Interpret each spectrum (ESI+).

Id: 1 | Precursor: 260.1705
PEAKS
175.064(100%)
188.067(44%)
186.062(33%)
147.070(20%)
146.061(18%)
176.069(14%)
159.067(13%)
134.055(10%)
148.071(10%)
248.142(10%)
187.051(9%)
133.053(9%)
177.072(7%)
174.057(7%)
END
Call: Probably not a sample metabolite as such: calcium adduct ion, CaC15H26N+. A better scan would help confirm this. RT = 429 s

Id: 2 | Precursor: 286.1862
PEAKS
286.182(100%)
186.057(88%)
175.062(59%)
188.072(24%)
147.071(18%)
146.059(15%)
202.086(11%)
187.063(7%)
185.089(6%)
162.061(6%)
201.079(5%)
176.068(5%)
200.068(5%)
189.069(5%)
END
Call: Probably not a sample metabolite as such: calcium adduct ion, CaC15H29NNa+. RT = 431 s

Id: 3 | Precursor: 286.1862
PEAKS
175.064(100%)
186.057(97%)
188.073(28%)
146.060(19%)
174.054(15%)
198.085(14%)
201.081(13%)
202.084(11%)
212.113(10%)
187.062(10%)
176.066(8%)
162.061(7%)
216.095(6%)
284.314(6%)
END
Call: Probably not a sample metabolite as such: calcium adduct ion, CaC17H28N+. RT = 433 s

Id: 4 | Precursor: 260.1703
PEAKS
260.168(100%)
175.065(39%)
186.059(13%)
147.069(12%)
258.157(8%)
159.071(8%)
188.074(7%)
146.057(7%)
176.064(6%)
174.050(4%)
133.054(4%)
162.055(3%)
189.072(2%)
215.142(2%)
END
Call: Probably not a sample metabolite as such: calcium adduct ion, CaC15H26N+. A better scan would help confirm this. RT = 435 s

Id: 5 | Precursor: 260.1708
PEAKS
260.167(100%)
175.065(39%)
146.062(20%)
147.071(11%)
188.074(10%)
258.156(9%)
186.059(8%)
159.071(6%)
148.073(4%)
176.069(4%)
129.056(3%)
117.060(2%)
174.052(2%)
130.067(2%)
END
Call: Probably not a sample metabolite as such: calcium adduct ion, CaC15H26N+. A better scan would help confirm this. RT = 437 s

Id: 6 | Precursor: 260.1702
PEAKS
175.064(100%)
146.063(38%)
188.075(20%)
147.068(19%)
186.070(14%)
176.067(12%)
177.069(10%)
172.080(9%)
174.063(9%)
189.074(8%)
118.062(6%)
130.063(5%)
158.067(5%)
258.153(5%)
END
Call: Probably not a sample metabolite as such: calcium adduct ion, CaC15H26N+. A better scan would help confirm this. RT = 439 s

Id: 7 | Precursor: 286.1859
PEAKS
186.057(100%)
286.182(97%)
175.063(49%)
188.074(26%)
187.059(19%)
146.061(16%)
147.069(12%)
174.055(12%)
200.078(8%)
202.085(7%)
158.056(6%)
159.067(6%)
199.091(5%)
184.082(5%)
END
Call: Probably not a sample metabolite as such: calcium adduct ion, CaC15H29NNa+. RT = 439 s

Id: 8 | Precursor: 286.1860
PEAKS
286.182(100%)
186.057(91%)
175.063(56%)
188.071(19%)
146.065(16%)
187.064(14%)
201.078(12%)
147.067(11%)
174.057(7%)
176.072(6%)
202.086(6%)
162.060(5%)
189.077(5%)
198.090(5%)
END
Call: Probably not a sample metabolite as such: calcium adduct ion, CaC17H28N+. RT = 443 s

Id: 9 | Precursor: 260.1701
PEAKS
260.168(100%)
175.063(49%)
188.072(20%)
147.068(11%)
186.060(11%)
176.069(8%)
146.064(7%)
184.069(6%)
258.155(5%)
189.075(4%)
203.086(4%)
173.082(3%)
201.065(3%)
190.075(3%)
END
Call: Probably not a sample metabolite as such: calcium adduct ion, CaC15H26N+. A better scan would help confirm this. RT = 445 s

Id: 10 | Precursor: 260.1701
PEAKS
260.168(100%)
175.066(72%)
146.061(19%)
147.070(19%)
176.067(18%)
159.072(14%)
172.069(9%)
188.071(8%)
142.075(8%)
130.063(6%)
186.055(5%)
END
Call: Probably not a sample metabolite as such: calcium adduct ion, CaC15H26N+. A better scan would help confirm this. RT = 448 s

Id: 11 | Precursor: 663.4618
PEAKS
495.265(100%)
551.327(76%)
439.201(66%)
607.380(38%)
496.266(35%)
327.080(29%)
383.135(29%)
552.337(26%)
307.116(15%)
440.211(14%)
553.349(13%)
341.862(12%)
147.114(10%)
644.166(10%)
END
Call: Best ion formula, uncertain: C42H64O4P+. A better scan would help confirm this. RT = 448 s.
Ranked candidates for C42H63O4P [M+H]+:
23% Tris(2,4-di-tert-butylphenyl)phosphate, CC(C)(C)c1ccc(OP(=O)(Oc2ccc(C(C)(C)C)cc2C(C)(C)C)Oc2ccc(C(C)(C)C)cc2C(C)(C)C)c(C(C)(C)C)c1
4% tris(2,5-ditert-butylphenyl) phosphate, CC(C)(C)c1ccc(C(C)(C)C)c(OP(=O)(Oc2cc(C(C)(C)C)ccc2C(C)(C)C)Oc2cc(C(C)(C)C)ccc2C(C)(C)C)c1
3% tris(2,3-ditert-butylphenyl) phosphate, CC(C)(C)c1cccc(OP(=O)(Oc2cccc(C(C)(C)C)c2C(C)(C)C)Oc2cccc(C(C)(C)C)c2C(C)(C)C)c1C(C)(C)C
70% other
Peaks:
m/z 553.349 C34H50O4P+
m/z 551.327 C34H48O4P+
m/z 495.265 C30H40O4P+
m/z 439.201 C26H32O4P+

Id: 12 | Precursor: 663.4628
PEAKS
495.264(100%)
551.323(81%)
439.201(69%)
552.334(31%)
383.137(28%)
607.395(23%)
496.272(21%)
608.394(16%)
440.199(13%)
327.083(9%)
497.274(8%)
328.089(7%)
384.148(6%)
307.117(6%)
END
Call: Likely Tris(2,4-di-tert-butylphenyl)phosphate, CC(C)(C)c1ccc(OP(=O)(Oc2ccc(C(C)(C)C)cc2C(C)(C)C)Oc2ccc(C(C)(C)C)cc2C(C)(C)C)c(C(C)(C)C)c1 (C42H63O4P, [M+H]+). Class: Organic phosphoric acids and derivatives. RT = 450 s.
Ranked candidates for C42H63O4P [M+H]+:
83% Tris(2,4-di-tert-butylphenyl)phosphate, CC(C)(C)c1ccc(OP(=O)(Oc2ccc(C(C)(C)C)cc2C(C)(C)C)Oc2ccc(C(C)(C)C)cc2C(C)(C)C)c(C(C)(C)C)c1
17% other
Peaks:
m/z 607.395 C38H56O4P+ (C4H8 lost)
m/z 551.323 C34H48O4P+
m/z 495.264 C30H40O4P+
m/z 439.201 C26H32O4P+
m/z 383.137 C22H24O4P+

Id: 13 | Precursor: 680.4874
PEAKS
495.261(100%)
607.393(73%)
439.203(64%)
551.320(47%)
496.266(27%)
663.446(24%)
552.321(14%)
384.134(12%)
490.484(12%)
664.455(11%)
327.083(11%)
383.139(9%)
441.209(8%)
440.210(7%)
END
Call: Likely Tris(2,4-di-tert-butylphenyl)phosphate, CC(C)(C)c1ccc(OP(=O)(Oc2ccc(C(C)(C)C)cc2C(C)(C)C)Oc2ccc(C(C)(C)C)cc2C(C)(C)C)c(C(C)(C)C)c1 (C42H63O4P, [M+NH4]+). Class: Organic phosphoric acids and derivatives. RT = 452 s.
Ranked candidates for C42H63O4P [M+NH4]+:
83% Tris(2,4-di-tert-butylphenyl)phosphate, CC(C)(C)c1ccc(OP(=O)(Oc2ccc(C(C)(C)C)cc2C(C)(C)C)Oc2ccc(C(C)(C)C)cc2C(C)(C)C)c(C(C)(C)C)c1
17% other
Peaks:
m/z 664.455 C41H63NO4P+ (CH4 lost)
m/z 663.446 C42H64O4P+ (NH3 lost)
m/z 607.393 C38H56O4P+ (C4H11N lost)
m/z 495.261 C30H40O4P+
m/z 439.203 C26H32O4P+
m/z 384.134 C21H23NO4P+
m/z 383.139 C22H24O4P+

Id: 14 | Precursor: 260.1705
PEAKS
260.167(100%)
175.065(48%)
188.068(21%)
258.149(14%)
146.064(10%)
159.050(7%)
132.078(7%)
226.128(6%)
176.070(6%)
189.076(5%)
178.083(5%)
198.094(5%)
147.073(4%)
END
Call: Probably not a sample metabolite as such: calcium adduct ion, CaC15H26N+. A better scan would help confirm this. RT = 458 s

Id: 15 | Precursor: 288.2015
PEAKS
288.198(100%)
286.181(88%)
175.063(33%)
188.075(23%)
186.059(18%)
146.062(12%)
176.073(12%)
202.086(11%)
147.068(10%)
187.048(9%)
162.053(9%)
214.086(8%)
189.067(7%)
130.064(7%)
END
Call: Probably not a sample metabolite as such: calcium adduct ion, CaC17H30N+. RT = 459 s

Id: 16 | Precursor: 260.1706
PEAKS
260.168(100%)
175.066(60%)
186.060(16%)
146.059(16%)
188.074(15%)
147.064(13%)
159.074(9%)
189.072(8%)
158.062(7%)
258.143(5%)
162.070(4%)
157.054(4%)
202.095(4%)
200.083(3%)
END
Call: Probably not a sample metabolite as such: calcium adduct ion, CaC15H26N+. A better scan would help confirm this. RT = 460 s

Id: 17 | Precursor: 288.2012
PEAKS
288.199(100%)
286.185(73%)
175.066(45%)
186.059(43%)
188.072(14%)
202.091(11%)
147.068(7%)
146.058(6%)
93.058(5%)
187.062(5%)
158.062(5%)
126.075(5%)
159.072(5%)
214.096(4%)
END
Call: Probably not a sample metabolite as such: calcium adduct ion, CaC17H30N+. RT = 460 s

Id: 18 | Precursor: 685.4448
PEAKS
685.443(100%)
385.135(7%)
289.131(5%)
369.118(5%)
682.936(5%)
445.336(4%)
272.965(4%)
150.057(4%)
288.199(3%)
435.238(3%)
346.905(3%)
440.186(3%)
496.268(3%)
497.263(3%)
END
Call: Best ion formula, uncertain: C42H63NaO4P+. This ion alone may not settle the call. RT = 462 s

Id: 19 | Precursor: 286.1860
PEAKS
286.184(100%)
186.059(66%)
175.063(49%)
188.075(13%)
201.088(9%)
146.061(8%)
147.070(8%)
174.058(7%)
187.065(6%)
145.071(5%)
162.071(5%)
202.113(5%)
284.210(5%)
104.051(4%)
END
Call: Probably not a sample metabolite as such: calcium adduct ion, CaC17H28N+. A better scan would help confirm this. RT = 462 s

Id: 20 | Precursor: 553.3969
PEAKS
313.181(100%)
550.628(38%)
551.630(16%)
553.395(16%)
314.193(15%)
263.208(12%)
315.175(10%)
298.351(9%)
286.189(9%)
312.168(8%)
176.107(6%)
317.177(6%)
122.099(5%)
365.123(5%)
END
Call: Best ion formula, uncertain: C30H58NaO5S+. A better scan would help confirm this. RT = 466 s.
Ranked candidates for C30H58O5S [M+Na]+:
20% Didodecyl 3,3'-sulphinylbispropionate, CCCCCCCCCCCCOC(=O)CC[S+]([O-])CCC(=O)OCCCCCCCCCCCC
80% other

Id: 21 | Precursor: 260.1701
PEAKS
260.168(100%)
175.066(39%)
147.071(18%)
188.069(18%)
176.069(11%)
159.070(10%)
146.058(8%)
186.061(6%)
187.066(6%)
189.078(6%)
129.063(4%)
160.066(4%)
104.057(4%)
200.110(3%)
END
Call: Probably not a sample metabolite as such: calcium adduct ion, CaC15H26N+. A better scan would help confirm this. RT = 466 s

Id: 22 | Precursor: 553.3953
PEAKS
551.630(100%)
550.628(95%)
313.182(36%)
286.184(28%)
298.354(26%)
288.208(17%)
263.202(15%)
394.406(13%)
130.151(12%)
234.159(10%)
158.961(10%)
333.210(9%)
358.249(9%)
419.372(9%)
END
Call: Best ion formula, uncertain: C30H58NaO5S+. A better scan would help confirm this. Much of the strong signal is not assigned to this ion. RT = 469 s

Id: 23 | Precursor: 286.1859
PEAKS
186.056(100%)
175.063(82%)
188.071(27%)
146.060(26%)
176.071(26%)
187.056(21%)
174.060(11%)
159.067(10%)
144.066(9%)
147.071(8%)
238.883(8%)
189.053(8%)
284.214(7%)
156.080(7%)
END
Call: Probably not a sample metabolite as such: calcium adduct ion, CaC15H29NNa+. RT = 471 s

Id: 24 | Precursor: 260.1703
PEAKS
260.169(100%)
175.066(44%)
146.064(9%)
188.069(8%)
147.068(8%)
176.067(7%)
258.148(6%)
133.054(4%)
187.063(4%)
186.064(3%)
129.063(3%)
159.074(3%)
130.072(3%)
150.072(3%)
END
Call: Probably not a sample metabolite as such: calcium adduct ion, CaC15H26N+. A better scan would help confirm this. RT = 477 s

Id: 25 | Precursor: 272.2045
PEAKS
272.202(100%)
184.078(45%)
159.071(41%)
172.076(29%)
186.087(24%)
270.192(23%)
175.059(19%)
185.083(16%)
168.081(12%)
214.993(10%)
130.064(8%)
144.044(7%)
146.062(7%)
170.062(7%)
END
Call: Best ion formula, uncertain: C18H26NO+. Much of the strong signal is not assigned to this ion. RT = 478 s

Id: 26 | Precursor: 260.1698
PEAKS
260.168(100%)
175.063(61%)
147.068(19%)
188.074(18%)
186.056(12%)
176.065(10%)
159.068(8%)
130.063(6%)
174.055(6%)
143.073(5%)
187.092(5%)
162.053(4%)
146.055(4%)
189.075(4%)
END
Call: Probably not a sample metabolite as such: calcium adduct ion, CaC15H26N+. A better scan would help confirm this. RT = 479 s

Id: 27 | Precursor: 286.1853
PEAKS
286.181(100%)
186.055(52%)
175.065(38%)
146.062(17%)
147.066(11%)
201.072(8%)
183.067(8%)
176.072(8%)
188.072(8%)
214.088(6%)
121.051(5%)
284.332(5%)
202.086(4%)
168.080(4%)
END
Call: Probably not a sample metabolite as such: calcium adduct ion, CaC17H28N+. RT = 479 s

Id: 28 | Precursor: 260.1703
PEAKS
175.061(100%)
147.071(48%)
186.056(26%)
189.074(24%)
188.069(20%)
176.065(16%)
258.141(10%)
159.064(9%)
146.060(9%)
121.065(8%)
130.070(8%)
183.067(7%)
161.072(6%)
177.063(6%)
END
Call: Probably not a sample metabolite as such: calcium adduct ion, CaC15H26N+. A better scan would help confirm this. RT = 481 s

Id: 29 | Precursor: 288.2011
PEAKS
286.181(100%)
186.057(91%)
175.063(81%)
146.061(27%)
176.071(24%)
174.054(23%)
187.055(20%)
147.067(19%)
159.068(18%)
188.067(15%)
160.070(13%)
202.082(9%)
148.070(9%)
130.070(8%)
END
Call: Probably not a sample metabolite as such: calcium adduct ion, CaC17H30N+. RT = 483 s

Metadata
Species: Pseudomonas aeruginosa
Instrument: microTOF LC
Preparation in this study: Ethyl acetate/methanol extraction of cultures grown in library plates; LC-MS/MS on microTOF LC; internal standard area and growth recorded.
Strain: PA14
Genotype: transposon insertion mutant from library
Extract: ethyl acetate/methanol
Title: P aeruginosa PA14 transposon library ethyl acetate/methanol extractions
